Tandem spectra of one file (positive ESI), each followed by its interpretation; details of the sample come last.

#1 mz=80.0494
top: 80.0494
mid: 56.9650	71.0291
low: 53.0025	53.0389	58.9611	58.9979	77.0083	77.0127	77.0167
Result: Ion formula probably C5H6N+. The call may need more than this one scan. It comes off at 1.4 min.

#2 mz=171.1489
top: 171.1489 [C9H19N2O+ (precursor)]
high: 89.0708 [C3H9N2O+]
mid: 72.0444 [C3H6NO+]
low: 55.0544 [C4H7+]	83.0853 [C6H11+]	84.0442 [C4H6NO+]	92.0808	130.0497	156.0640	166.8562
Result: Tentatively 3-Cyclohexyl-1,1-dimethylurea, CN(C)C(=O)NC1CCCCC1 or a related isomer (C9H18N2O, [M+H]+). It comes off at 1.6 min.
Candidates for C9H18N2O [M+H]+, with the chance of each: 3-Cyclohexyl-1,1-dimethylurea, CN(C)C(=O)NC1CCCCC1: 33% | none of these: 67%

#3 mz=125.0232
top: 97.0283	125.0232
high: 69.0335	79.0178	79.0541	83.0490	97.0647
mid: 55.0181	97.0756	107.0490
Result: C6H5O3+; most likely C6H4O3 as [M+H]+. No structure assigned. It comes off at 1.7 min.

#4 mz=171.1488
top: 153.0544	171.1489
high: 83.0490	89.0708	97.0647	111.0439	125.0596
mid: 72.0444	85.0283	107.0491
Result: C9H19N2O+; most likely C9H18N2O as [M+H]+. No structure assigned. It comes off at 1.9 min.

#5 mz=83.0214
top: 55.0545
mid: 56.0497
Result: Ion formula probably CH4N2NaO+. This scan alone may not settle the call. It comes off at 1.5 min.

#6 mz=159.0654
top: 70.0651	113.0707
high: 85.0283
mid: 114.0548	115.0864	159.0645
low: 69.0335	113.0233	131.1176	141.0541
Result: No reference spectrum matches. No formula scored well. Small ions: 141.0541 C7H9O3+, 114.0548 C5H8NO2+, 113.0707 C5H9N2O+, 113.0233 C5H5O3+, 85.0283 C4H5O2+, 69.0335 C4H5O+. It comes off at 1.7 min.

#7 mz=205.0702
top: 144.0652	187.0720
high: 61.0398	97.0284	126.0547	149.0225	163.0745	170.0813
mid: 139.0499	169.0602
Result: Ion formula probably C8H13O6+. It comes off at 2.1 min.

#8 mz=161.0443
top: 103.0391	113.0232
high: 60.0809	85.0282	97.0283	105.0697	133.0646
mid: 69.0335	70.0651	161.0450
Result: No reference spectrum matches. No formula scored well. Losses from the precursor: CH2O2 + H2O to 97.0283. Small ions: 113.0232 C5H5O3+, 103.0391 C4H7O3+, 97.0283 C5H5O2+, 85.0282 C4H5O2+, 69.0335 C4H5O+. Commonly read as 85.0282 (the acylcarnitine marker), though other structures fit. It comes off at 1.7 min.

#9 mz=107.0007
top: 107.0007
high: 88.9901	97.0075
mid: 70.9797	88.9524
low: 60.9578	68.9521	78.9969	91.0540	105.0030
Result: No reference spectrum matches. No formula scored well. Losses from the precursor: H2O to 88.9901, 2 H2O to 70.9797, C2H6O to 60.9578. It comes off at 1.3 min.

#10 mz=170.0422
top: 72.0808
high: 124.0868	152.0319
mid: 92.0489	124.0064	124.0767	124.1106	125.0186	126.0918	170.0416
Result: Composition C5H9NNaO4+; not identified further. This scan alone may not settle the call. It comes off at 1.6 min.

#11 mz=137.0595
top: 137.0596 [C8H9O2+ (precursor)]
high: 81.0698 [C6H9+]	95.0854
mid: 91.0541 [C7H7+]	109.0647 [C7H9O+]	119.0490 [C8H7O+]
low: 67.0543 [C5H7+]	79.0541 [C6H7+]	81.0334 [C5H5O+]	95.0490 [C6H7O+]
Result: C8H9O2+; most likely C8H8O2 as [M+H]+. No structure assigned. It comes off at 2.0 min.

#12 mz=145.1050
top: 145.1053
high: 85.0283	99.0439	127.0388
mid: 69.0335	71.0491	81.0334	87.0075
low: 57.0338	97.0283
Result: Ion formula probably C7H14NO2+. The selected precursor is its M+1 isotope peak. It comes off at 2.0 min.

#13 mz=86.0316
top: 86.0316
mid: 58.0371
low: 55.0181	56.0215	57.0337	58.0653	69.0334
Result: Composition C4H5O2+; not identified further. The selected precursor is its M+1 isotope peak. It comes off at 1.9 min.

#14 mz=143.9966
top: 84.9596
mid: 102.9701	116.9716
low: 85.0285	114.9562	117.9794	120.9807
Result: Reads as inorganic or metal-containing ion. It comes off at 1.3 min.

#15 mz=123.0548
top: 67.0543 [C5H7+]	95.0490	123.0549 [C6H7N2O+ (precursor)]
mid: 53.0388 [C4H5+]	55.0181 [C3H3O+]	81.0333 [C5H5O+]
low: 65.0386 [C5H5+]	79.0542	80.0493 [C5H6N+]	106.0286 [C6H4NO+]
Result: Composition C6H7N2O+; not identified further. It comes off at 2.1 min.

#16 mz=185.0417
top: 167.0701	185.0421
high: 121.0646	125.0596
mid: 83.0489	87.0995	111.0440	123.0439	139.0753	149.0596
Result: Ion formula probably C6H10NaO5+. It comes off at 2.0 min.

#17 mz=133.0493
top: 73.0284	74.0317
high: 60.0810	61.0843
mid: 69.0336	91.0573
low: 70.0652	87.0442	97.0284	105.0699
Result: Composition C5H9O4+; not identified further. It comes off at 1.7 min.

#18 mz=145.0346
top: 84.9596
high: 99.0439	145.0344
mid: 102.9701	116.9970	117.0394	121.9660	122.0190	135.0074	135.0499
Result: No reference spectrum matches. No formula scored well. Losses from the precursor: CO to 117.0394. It comes off at 1.4 min.

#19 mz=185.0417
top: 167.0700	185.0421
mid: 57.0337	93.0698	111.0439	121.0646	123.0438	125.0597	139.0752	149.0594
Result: Ion formula probably C6H10NaO5+. It comes off at 1.9 min.

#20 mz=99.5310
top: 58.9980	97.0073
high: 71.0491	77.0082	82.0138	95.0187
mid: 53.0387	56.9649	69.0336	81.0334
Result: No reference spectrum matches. No formula scored well. It comes off at 1.4 min.

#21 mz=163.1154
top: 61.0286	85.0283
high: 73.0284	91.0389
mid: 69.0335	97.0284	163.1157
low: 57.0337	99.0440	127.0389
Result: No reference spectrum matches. No formula scored well. It comes off at 1.8 min.

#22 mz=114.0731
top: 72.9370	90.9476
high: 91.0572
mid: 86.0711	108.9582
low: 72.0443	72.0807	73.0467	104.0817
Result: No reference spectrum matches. No formula scored well. It comes off at 1.3 min.

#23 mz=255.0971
top: 83.0490 [C5H7O+]	111.0439 [C6H7O2+]	123.0551 [C6H7N2O+]
high: 69.0335 [C4H5O+]	127.0388 [C6H7O3+]
mid: 81.0334 [C5H5O+]	97.0282 [C5H5O2+]	99.0438 [C5H7O2+]	109.0282 [C6H5O2+]
low: 85.0284 [C4H5O2+]
Result: Tentatively Nicotinamide riboside, NC(=O)c1ccc[n+](C2OC(CO)C(O)C2O)c1 or a related isomer (C11H15N2O5, [M]+). It comes off at 2.1 min.
Candidates for C11H15N2O5 [M]+, with the chance of each: Nicotinamide riboside, NC(=O)c1ccc[n+](C2OC(CO)C(O)C2O)c1: 26% | none of these: 74%

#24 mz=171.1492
top: 171.1489 [C9H19N2O+ (precursor)]
high: 89.0708 [C3H9N2O+]	97.0282	153.0545
mid: 72.0444 [C3H6NO+]	83.0491 [C5H7O+]	85.0284	97.0647 [C6H9O+]	111.0440	125.0596
Result: C9H19N2O+; most likely C9H18N2O as [M+H]+. No structure assigned. This scan alone may not settle the call. It comes off at 1.7 min.
Candidates for C9H18N2O [M+H]+, with the chance of each: 3-Cyclohexyl-1,1-dimethylurea, CN(C)C(=O)NC1CCCCC1: 12% | none of these: 88%

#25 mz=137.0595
top: 81.0698 [C6H9+]	95.0854	137.0597 [C8H9O2+ (precursor)]
high: 91.0541 [C7H7+]	109.0648 [C7H9O+]
mid: 57.0701	79.0541 [C6H7+]	94.0652	95.0490 [C6H7O+]	119.0490 [C8H7O+]
Result: C8H9O2+; most likely C8H8O2 as [M+H]+. No structure assigned. It comes off at 1.7 min.

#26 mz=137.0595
top: 81.0698 [C6H9+]	137.0596 [C8H9O2+ (precursor)]
high: 95.0854
mid: 79.0542 [C6H7+]	91.0541 [C7H7+]	95.0490 [C6H7O+]	109.0647 [C7H9O+]	119.0489 [C8H7O+]
low: 67.0543 [C5H7+]	90.9476
Result: C8H9O2+; most likely C8H8O2 as [M+H]+. No structure assigned. It comes off at 2.1 min.

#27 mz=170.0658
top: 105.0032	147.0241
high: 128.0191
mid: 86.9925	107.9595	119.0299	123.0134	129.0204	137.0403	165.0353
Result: Reads as magnesium adduct ion (MgC6H12NO3+). This scan alone may not settle the call. It comes off at 1.2 min.

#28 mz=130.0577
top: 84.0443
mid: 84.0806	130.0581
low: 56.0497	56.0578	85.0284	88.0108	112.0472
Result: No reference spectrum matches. No formula scored well. Small ions: 84.0806 C5H10N+. It comes off at 1.9 min.

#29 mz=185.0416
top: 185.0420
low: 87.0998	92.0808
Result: Ion formula probably C6H10NaO5+. Another ion of the same compound would help confirm this. It comes off at 1.5 min.

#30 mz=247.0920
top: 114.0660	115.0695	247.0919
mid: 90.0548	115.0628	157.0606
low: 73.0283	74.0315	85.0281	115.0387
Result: Ion formula probably C9H15N2O6+. This scan alone may not settle the call. It comes off at 2.1 min.

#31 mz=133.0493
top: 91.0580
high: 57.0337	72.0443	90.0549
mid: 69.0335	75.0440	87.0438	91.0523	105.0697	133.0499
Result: Ion formula probably C5H9O4+. It comes off at 1.8 min.

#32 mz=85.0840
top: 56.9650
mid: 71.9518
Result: Composition C5H10N+; not identified further. The selected precursor is its M+1 isotope peak. It comes off at 1.3 min.

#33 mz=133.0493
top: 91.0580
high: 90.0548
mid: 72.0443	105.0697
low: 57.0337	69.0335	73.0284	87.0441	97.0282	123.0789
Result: Ion formula probably C5H9O4+. Some main peaks are unassigned, so the spectrum may be mixed. It comes off at 1.9 min.

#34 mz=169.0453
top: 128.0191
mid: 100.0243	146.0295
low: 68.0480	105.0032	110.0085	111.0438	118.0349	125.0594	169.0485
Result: Reads as magnesium adduct ion (MgC5H9N2O3+). It comes off at 1.3 min.

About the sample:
Organism or sample type: Homo sapiens
Material: breast milk
Method: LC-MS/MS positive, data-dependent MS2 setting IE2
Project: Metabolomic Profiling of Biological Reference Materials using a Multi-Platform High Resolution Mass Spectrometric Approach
